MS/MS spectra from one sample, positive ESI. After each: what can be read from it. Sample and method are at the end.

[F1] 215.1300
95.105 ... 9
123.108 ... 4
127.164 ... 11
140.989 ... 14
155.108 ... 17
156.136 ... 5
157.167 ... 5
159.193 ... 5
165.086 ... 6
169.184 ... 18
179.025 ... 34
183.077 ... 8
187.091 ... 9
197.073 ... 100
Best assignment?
Mass differences fit C2H4O2 to 155.108. Low-mass fragments fit 155.108 C9H15O2+. No confident formula. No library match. RT = 2.6 min

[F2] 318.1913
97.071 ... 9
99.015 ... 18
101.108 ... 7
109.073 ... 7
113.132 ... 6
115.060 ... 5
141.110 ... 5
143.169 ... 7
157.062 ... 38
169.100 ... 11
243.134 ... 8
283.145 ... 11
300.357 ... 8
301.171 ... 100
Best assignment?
Ion formula C15H28NO6+; adduct and structure open. This scan alone may not settle the call. Much of the strong signal is not assigned to this ion. RT = 4.6 min

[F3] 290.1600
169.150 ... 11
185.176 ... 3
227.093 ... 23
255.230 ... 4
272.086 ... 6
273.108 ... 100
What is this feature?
Ion formula C13H24NO6+; adduct and structure open. This scan alone may not settle the call. Much of the strong signal is not assigned to this ion. RT = 5.3 min

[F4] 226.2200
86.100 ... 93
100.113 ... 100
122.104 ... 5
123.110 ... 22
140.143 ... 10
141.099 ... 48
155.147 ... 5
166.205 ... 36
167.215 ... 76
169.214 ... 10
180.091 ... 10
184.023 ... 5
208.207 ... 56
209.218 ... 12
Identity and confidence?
No confident formula. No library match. RT = 6.9 min

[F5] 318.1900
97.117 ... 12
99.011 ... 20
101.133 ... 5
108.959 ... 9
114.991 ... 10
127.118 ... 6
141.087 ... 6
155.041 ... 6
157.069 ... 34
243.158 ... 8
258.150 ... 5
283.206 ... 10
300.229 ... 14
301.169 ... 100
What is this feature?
Ion formula C15H28NO6+; adduct and structure open. This scan alone may not settle the call. Much of the strong signal is not assigned to this ion. RT = 9.0 min

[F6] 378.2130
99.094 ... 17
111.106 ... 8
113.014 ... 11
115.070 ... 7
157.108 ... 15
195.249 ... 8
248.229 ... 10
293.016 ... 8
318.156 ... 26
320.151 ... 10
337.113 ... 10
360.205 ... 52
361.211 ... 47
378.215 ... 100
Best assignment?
No confident formula. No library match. RT = 9.5 min

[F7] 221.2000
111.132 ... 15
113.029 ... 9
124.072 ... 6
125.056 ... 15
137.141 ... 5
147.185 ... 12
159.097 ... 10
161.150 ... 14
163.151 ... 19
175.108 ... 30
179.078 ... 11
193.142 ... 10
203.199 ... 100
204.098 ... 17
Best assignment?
Tentative composition C14H25N2+. This scan alone may not settle the call. Much of the strong signal is not assigned to this ion. RT = 10.7 min

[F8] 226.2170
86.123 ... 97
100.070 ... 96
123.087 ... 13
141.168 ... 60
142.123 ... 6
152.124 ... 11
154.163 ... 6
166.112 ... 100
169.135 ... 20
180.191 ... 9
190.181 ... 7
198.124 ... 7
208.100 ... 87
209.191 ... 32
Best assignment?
Mass differences fit NH3 to 209.191. No confident formula. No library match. RT = 10.9 min

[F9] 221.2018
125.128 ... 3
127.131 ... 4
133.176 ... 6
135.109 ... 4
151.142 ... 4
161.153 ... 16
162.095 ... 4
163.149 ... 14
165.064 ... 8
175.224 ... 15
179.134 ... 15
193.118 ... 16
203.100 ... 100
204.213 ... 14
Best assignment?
Low-mass fragments fit 163.149 C12H19+. No confident formula. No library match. RT = 13.4 min

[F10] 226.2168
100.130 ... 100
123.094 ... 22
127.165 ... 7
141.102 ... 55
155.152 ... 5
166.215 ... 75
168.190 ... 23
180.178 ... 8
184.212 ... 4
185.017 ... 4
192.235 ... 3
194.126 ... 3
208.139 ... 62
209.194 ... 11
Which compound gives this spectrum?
Tentative composition C14H28NO+. This scan alone may not settle the call. Much of the strong signal is not assigned to this ion. RT = 19.9 min

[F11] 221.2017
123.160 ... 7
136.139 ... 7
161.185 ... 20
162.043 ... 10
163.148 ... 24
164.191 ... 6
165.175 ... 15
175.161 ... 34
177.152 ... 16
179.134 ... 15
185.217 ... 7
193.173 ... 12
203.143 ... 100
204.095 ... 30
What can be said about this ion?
Mass differences fit C2H6O to 175.161. Low-mass fragments fit 163.148 C12H19+. No confident formula. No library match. RT = 20.3 min

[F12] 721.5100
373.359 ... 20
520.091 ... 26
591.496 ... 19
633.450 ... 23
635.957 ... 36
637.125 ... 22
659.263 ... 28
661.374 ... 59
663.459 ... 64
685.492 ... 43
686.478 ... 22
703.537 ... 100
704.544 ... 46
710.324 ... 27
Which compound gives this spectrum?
Mass differences fit H2O + NH3 to 686.478, 2 H2O to 685.492. No confident formula. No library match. RT = 21.1 min

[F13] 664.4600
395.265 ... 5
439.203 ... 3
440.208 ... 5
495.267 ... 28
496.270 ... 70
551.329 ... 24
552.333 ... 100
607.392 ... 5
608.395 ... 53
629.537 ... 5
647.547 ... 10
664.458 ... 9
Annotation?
[M+H]+ of C42H63O4P; best candidate, uncertain: Tris(2,4-di-tert-butylphenyl)phosphate, CC(C)(C)c1ccc(OP(=O)(Oc2ccc(C(C)(C)C)cc2C(C)(C)C)Oc2ccc(C(C)(C)C)cc2C(C)(C)C)c(C(C)(C)C)c1. The selected precursor is its M+1 isotope peak. RT = 21.3 min

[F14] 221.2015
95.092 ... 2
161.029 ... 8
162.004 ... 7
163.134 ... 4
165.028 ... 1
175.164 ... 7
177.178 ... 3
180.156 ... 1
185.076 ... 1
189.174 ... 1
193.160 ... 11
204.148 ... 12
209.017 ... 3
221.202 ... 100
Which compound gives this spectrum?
Mass differences fit CH4O to 189.174. No confident formula. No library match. RT = 25.0 min

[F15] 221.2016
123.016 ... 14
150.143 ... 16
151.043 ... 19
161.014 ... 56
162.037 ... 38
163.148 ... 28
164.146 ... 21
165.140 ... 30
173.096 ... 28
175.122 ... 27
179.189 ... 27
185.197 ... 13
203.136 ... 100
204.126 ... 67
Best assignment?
Mass differences fit C4H8 to 165.140. Low-mass fragments fit 165.140 C10H17N2+, 163.148 C12H19+. No confident formula. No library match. RT = 30.8 min

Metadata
MS platform: LTQ Velos ETD
Run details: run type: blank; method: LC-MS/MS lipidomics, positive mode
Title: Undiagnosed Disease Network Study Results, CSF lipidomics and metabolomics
